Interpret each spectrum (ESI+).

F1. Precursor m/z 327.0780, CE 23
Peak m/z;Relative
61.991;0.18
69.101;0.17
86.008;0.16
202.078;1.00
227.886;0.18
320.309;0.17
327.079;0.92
Formula candidates: C18H16O4P+, score 0.15. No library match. Retention 0.8 min.

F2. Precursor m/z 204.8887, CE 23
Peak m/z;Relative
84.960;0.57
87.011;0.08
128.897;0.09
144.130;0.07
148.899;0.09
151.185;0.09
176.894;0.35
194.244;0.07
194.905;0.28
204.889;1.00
Reads as inorganic or metal-containing ion. Confidence 0.65. Retention 2.3 min.

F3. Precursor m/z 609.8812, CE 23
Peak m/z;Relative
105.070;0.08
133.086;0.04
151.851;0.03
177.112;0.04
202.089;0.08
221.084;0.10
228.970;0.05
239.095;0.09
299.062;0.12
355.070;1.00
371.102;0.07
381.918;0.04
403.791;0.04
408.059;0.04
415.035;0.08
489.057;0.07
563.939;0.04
Reads as siloxane background ion. Confidence 0.95. The spectrum may be mixed. Retention 3.0 min.

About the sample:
Sample origin: Homo sapiens
Acquired on: Thermo Orbitrap Exploris 240
Study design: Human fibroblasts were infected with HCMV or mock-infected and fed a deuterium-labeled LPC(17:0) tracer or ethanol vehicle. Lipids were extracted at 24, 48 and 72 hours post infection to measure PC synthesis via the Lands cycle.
Strain: HFF-hTERT fibroblasts
Material: cultured fibroblast cells
Treatment: HCMV infection (TB40/E-GFP)
Time: 24 hours post infection
Sample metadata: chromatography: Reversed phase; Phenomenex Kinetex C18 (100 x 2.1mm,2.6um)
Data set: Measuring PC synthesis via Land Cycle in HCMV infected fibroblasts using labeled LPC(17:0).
